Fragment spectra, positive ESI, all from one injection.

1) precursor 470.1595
208.097, 100 "C11H14NO3+";
106.065, 72 "C7H8N+";
70.065, 52 "C4H8N+";
86.097, 41 "C5H12N+";
426.170, 23 "C19H28N3O6S+";
160.043, 23 "C6H10NO2S+";
174.059, 21 "C7H12NO2S+";
307.111, 19 "C15H19N2O3S+";
253.119, 19 "C12H17N2O4+";
84.081, 18 "C5H10N+";
216.085, 18 "C13H14NS+";
72.081, 17 "C4H10N+";
91.054, 17 "C7H7+";
189.069, 17;
86.060, 16 "C4H8NO+";
128.053, 16 "C6H10NS+";
175.087, 16 "C10H11N2O+";
116.071, 13 "C5H10NO2+";
324.138, 13 "C15H22N3O3S+";
147.092, 12 "C9H11N2+";
120.081, 11 "C8H10N+";
229.155, 11 "C11H21N2O3+";
372.138, 10 "C19H22N3O3S+";
114.037, 10 "C5H8NS+";
213.124, 10 "C10H17N2O3+";
390.148, 10 "C19H24N3O4S+";
110.071, 10 "C5H8N3+";
118.065, 10 "C8H8N+"
Result: Best ion formula, uncertain: C20H28N3O8S+. Another ion of the same compound would help confirm this. Observed at 7.9 min.

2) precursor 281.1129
120.081, 100 "C8H10N+";
235.108, 30 "C12H15N2O3+";
166.086, 27 "C9H12NO2+";
70.029, 22 "C3H4NO+";
74.024, 10 "C2H4NO2+";
136.062, 9;
281.113, 9 "precursor";
162.041, 7;
189.102, 3;
103.054, 3;
130.065, 3;
131.049, 3;
218.081, 2
Result: [M+H]+ of C13H16N2O5; best candidate, uncertain: beta-aspartyl-phenylalanine, NC(CC(=O)NC(Cc1ccccc1)C(=O)O)C(=O)O. Observed at 8.0 min.
Ranked candidates for C13H16N2O5 [M+H]+: beta-aspartyl-phenylalanine, NC(CC(=O)NC(Cc1ccccc1)C(=O)O)C(=O)O, p=61% | Asp-Phe, NC(CC(=O)O)C(=O)NC(Cc1ccccc1)C(=O)O, p=5% | something else, p=34%

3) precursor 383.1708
106.065, 100 "C7H8N+";
193.097, 25 "C10H13N2O2+";
148.076, 20 "C9H10NO+";
176.071, 9 "C10H10NO2+";
279.112, 9 "C17H15N2O2+";
91.054, 8 "C7H7+";
118.065, 8 "C8H8N+";
222.091, 8 "C15H12NO+";
163.087, 7 "C9H11N2O+";
191.081, 7 "C10H11N2O2+";
251.117, 5 "C16H15N2O+";
194.096, 5 "C14H12N+";
146.060, 4 "C9H8NO+";
120.081, 4 "C8H10N+";
79.054, 3;
250.119, 2
Result: Likely formula C20H22N4O4 ([M+H]+, ion C20H23N4O4+). Observed at 8.1 min.

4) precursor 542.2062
106.065, 100 "C7H8N+";
193.097, 44 "C10H13N2O2+";
148.076, 22 "C9H10NO+";
333.090, 16;
160.043, 16 "C6H10NO2S+";
176.071, 11 "C10H10NO2+";
201.066, 10;
173.071, 7 "C10H9N2O+";
91.054, 7 "C7H7+";
114.037, 7 "C5H8NS+";
191.081, 7 "C10H11N2O2+";
163.087, 7 "C9H11N2O+";
118.065, 6 "C8H8N+";
146.060, 6 "C9H8NO+";
279.113, 6;
259.071, 5;
120.081, 5 "C8H10N+";
87.026, 5 "C4H7S+";
334.118, 5;
213.066, 4;
222.091, 4;
250.118, 4 "C12H16N3O3+";
383.171, 4;
70.065, 3;
324.134, 3;
79.054, 3;
306.123, 3;
174.055, 3
Result: Likely formula C26H31N5O6S ([M+H]+, ion C26H32N5O6S+). Observed at 8.3 min.

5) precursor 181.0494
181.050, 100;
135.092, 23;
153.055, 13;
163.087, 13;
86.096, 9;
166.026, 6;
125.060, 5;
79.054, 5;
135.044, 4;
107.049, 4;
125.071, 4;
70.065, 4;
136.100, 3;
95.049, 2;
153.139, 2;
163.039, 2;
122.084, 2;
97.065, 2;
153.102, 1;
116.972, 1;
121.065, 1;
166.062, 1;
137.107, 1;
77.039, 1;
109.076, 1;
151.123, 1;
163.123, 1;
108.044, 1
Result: Losses from the precursor: CO to 153.055, CH2O2 to 135.044, C2H2O3 to 107.049. Small ions: 153.055 C8H9O3+, 125.060 C7H9O2+, 107.049 C7H7O+, 95.049 C6H7O+, 79.054 C6H7+. No confident formula. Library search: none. Observed at 8.4 min.

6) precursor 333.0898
333.090, 100 "precursor";
87.026, 92 "C4H7S+";
173.071, 89 "C10H9N2O+";
201.066, 80 "C11H9N2O2+";
259.071, 75 "C13H11N2O4+";
146.060, 63 "C9H8NO+";
91.054, 60 "C7H7+";
118.065, 51 "C8H8N+";
213.066, 47 "C12H9N2O2+";
75.027, 35 "C3H7S+";
185.071, 29 "C11H9N2O+";
157.076, 28 "C10H9N2+";
130.065, 26 "C9H8N+";
287.084, 25 "C15H15N2O2S+";
145.076, 24 "C9H9N2+";
114.037, 21 "C5H8NS+";
115.021, 20 "C5H7OS+";
241.060, 17 "C13H9N2O3+";
158.060, 17 "C10H8NO+";
70.065, 17 "C4H8N+";
218.027, 14 "C11H8NO2S+";
160.043, 13 "C6H10NO2S+";
289.100, 13 "C15H17N2O2S+";
133.032, 12 "C5H9O2S+";
215.081, 11 "C12H11N2O2+";
116.071, 10 "C5H10NO2+";
121.011, 9 "C7H5S+";
169.076, 8 "C11H9N2+"
Result: Best ion formula, uncertain: C16H17N2O4S+. Observed at 8.4 min.

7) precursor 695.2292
268.142, 100 "C14H19N3NaO+";
617.252, 74 "C30H38N6NaO5S+";
695.230, 51 "precursor";
458.216, 24;
423.183, 15;
294.121, 13;
539.274, 13;
197.069, 12 "C10H10N2NaO+";
573.261, 8 "C29H38N6NaO3S+";
349.164, 7;
468.201, 5;
228.111, 5 "C11H15N3NaO+";
372.098, 4;
651.240, 4;
277.095, 3;
302.128, 3;
499.240, 3;
70.065, 3;
346.118, 3;
363.143, 3;
106.065, 3;
318.121, 3;
173.069, 3;
577.221, 2;
328.109, 2;
160.043, 2;
501.161, 2;
543.233, 2
Result: Likely formula C31H40N6O7S2 ([M+Na]+, ion C31H40N6NaO7S2+). Observed at 8.4 min.
Ranked candidates for C31H40N6O7S2 [M+Na]+: CC1(C)SC(CNC(=O)C(NC(=O)C(NC(=O)C(N)c2ccccc2)C2NC(C(=O)O)C(C)(C)S2)c2ccccc2)NC1C(=O)O, p=48% | CN(C(=O)C(NC(=O)C(NC(=O)C(N)c1ccccc1)C1NC(C(=O)O)C(C)(C)S1)c1ccccc1)C1NC(C(=O)O)C(C)(C)S1, p=7% | something else, p=45%

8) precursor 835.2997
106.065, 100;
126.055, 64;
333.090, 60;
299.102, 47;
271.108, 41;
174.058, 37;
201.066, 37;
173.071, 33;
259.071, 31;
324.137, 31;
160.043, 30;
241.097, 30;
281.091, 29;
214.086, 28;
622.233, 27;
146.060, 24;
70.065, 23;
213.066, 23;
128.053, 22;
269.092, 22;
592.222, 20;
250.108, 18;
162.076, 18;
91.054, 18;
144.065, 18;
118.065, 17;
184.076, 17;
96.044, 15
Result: Small ions: 162.076 C6H12NO4+, 144.065 C6H10NO3+, 126.055 C6H8NO2+, 118.065 C8H8N+, 106.065 C7H8N+, 96.044 C5H6NO+, 91.054 C7H7+, 70.065 C4H8N+. Commonly read as 91.054 (benzyl or tropylium), 70.065 (proline immonium), though other structures fit. No confident formula. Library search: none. Observed at 8.4 min.

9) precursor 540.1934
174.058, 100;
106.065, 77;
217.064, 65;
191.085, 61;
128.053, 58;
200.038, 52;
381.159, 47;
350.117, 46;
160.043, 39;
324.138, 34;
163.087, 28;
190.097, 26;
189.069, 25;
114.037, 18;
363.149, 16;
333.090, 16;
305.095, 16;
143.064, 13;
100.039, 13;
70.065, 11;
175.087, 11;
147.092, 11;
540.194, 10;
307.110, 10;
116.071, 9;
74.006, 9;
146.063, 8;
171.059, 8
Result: Small ions: 147.092 C9H11N2+, 116.071 C5H10NO2+, 106.065 C7H8N+, 100.039 C4H6NO2+, 70.065 C4H8N+. No confident formula. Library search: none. Observed at 8.4 min.

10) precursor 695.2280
268.142, 100 "C14H19N3NaO+";
617.252, 63 "C30H38N6NaO5S+";
695.230, 47 "precursor";
458.216, 20;
423.183, 17;
539.274, 17;
294.121, 13;
197.069, 10 "C10H10N2NaO+";
573.263, 9 "C29H38N6NaO3S+";
372.100, 7;
501.161, 5;
468.201, 4;
363.144, 4;
277.094, 3;
346.116, 3;
651.239, 3;
302.127, 3;
228.111, 3;
328.109, 3;
318.121, 2;
546.177, 2;
173.068, 2;
349.164, 2;
577.219, 2;
621.210, 2
Result: Likely formula C31H40N6O7S2 ([M+Na]+, ion C31H40N6NaO7S2+). Observed at 8.5 min.
Ranked candidates for C31H40N6O7S2 [M+Na]+: CC1(C)SC(CNC(=O)C(NC(=O)C(NC(=O)C(N)c2ccccc2)C2NC(C(=O)O)C(C)(C)S2)c2ccccc2)NC1C(=O)O, p=48% | CN(C(=O)C(NC(=O)C(NC(=O)C(N)c1ccccc1)C1NC(C(=O)O)C(C)(C)S1)c1ccccc1)C1NC(C(=O)O)C(C)(C)S1, p=7% | something else, p=45%

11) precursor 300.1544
86.097, 100 "C5H12N+";
132.102, 36 "C6H14NO2+";
84.045, 26 "C4H6NO+";
211.108, 14 "C10H15N2O3+";
169.061, 11 "C7H9N2O3+";
141.102, 10 "C7H13N2O+";
189.123, 9 "C8H17N2O3+";
141.066, 9 "C6H9N2O2+";
143.118, 8 "C7H15N2O+";
96.044, 3;
197.129, 3;
254.150, 3;
113.071, 3;
169.097, 3;
113.107, 3;
85.040, 2
Result: Likely formula C13H21N3O5 ([M+H]+, ion C13H22N3O5+). Observed at 8.5 min.
Ranked candidates for C13H21N3O5 [M+H]+: CC(C)CC(NC(=O)CNC(=O)C1CCC(=O)N1)C(=O)O (in silico), p=15% | something else, p=85%

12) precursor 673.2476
106.065, 100 "C7H8N+";
324.137, 45;
174.058, 40 "C7H12NO2S+";
191.085, 26;
128.053, 19 "C6H10NS+";
201.066, 19;
514.212, 18 "C25H32N5O5S+";
160.043, 16 "C6H10NO2S+";
334.118, 13;
307.110, 12;
175.087, 11 "C10H11N2O+";
147.092, 10 "C9H11N2+";
306.124, 9;
333.090, 9;
524.196, 7 "C26H30N5O5S+";
173.071, 7 "C10H9N2O+";
146.061, 6 "C9H8NO+";
279.115, 6;
189.069, 6;
114.037, 5 "C5H8NS+";
151.087, 5 "C8H11N2O+";
118.065, 5 "C8H8N+";
100.039, 5 "C4H6NO2+";
219.077, 4 "C11H11N2O3+";
381.159, 4;
87.026, 4 "C4H7S+";
259.071, 4;
163.087, 4
Result: [M+H]+ of C31H40N6O7S2; a weak lead is CC1(C)SC(CNC(=O)C(NC(=O)C(NC(=O)C(N)c2ccccc2)C2NC(C(=O)O)C(C)(C)S2)c2ccccc2)NC1C(=O)O or something close to it. Observed at 8.5 min.
Ranked candidates for C31H40N6O7S2 [M+H]+: CC1(C)SC(CNC(=O)C(NC(=O)C(NC(=O)C(N)c2ccccc2)C2NC(C(=O)O)C(C)(C)S2)c2ccccc2)NC1C(=O)O, p=41% | something else, p=59%

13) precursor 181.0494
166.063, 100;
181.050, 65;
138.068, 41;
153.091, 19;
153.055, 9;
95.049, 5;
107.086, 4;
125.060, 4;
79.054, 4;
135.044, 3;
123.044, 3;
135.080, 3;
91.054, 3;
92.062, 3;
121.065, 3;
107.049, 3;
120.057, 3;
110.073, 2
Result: Best ion formula, uncertain: C9H9O4+. Observed at 8.7 min.

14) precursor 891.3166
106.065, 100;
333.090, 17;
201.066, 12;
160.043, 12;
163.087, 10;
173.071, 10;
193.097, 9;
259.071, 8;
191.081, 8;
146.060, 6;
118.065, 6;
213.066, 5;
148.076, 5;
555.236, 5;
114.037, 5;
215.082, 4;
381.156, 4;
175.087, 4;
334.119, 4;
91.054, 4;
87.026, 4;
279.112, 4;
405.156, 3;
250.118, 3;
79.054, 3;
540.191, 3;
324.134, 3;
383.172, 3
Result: Small ions: 118.065 C8H8N+, 106.065 C7H8N+. No confident formula. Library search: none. Observed at 8.7 min.

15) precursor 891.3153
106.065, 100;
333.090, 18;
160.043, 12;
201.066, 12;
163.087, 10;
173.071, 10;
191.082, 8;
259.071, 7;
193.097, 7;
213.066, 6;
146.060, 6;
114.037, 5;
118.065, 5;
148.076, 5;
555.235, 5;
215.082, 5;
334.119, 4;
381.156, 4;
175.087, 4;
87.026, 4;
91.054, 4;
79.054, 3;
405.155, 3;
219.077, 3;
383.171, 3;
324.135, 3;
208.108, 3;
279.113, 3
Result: Small ions: 118.065 C8H8N+, 106.065 C7H8N+. No confident formula. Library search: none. Observed at 8.7 min.

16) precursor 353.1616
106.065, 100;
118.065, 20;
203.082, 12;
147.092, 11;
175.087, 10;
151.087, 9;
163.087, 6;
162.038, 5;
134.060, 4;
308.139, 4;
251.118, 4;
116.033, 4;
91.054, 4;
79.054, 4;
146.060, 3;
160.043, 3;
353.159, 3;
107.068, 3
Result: Formula candidates: C16H22FN4O4+, score 0.69; C19H21N4O3+, score 0.10. If C16H22FN4O4+: fragments: 203.082 C11H11N2O2+, 175.087 C10H11N2O+, 163.087 C9H11N2O+, 151.087 C8H11N2O+, 147.092 C9H11N2+, 134.060 C8H8NO+, 118.065 C8H8N+, 106.065 C7H8N+. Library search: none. Observed at 8.8 min.

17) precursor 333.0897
267.050, 100;
333.092, 98 "precursor";
173.071, 97 "C10H9N2O+";
87.026, 95 "C4H7S+";
259.071, 85 "C13H11N2O4+";
201.066, 81 "C11H9N2O2+";
146.060, 63 "C9H8NO+";
213.066, 60 "C12H9N2O2+";
91.054, 56 "C7H7+";
118.065, 44 "C8H8N+";
181.049, 36 "C9H9O4+";
75.027, 34 "C3H7S+";
185.071, 32 "C11H9N2O+";
130.065, 29 "C9H8N+";
157.076, 27 "C10H9N2+";
287.084, 26 "C15H15N2O2S+";
115.021, 24 "C5H7OS+";
241.061, 23 "C13H9N2O3+";
145.076, 20 "C9H9N2+";
114.037, 19 "C5H8NS+";
158.060, 19 "C10H8NO+";
160.043, 16 "C6H10NO2S+";
70.065, 15 "C4H8N+";
289.100, 13 "C15H17N2O2S+";
116.071, 13 "C5H10NO2+";
218.028, 12 "C11H8NO2S+";
133.032, 11 "C5H9O2S+";
275.055, 10
Result: Best ion formula, uncertain: C16H17N2O4S+. Observed at 8.8 min.

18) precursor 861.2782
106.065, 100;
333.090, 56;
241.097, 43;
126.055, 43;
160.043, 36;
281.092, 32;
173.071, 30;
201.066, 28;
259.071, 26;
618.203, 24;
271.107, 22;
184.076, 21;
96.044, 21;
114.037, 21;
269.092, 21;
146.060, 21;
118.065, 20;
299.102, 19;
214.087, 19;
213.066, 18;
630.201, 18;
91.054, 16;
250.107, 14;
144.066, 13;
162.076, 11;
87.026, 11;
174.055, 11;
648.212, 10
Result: Small ions: 162.076 C6H12NO4+, 144.066 C6H10NO3+, 126.055 C6H8NO2+, 118.065 C8H8N+, 106.065 C7H8N+, 96.044 C5H6NO+, 91.054 C7H7+. Commonly read as 91.054 (benzyl or tropylium), though other structures fit. No confident formula. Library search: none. Observed at 8.9 min.

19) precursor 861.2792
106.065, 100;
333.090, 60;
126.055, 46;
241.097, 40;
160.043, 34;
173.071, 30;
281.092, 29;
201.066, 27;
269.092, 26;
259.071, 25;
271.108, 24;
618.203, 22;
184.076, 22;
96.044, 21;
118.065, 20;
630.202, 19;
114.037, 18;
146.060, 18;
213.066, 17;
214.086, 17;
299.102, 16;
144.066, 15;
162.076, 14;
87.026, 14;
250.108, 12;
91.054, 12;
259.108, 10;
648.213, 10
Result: Small ions: 162.076 C6H12NO4+, 144.066 C6H10NO3+, 126.055 C6H8NO2+, 118.065 C8H8N+, 106.065 C7H8N+, 96.044 C5H6NO+, 91.054 C7H7+. No confident formula. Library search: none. Observed at 8.9 min.

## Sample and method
Organism: Ampelomyces
Acquired on: Q Exactive
Study design: Untargeted LC-MS profiling of tomato (Solanum lycopersicum) tissues, seedlings, soil and endophytic fungi (Ampelomyces, Penicillium). The design compares plant parts and seedling stages.
Time: 1 month
Method: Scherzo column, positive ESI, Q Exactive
Extract: methanol-water (1:1)
Material: fungal Filtrate
Project: Tomato Endophyte Positive Mode
Accession: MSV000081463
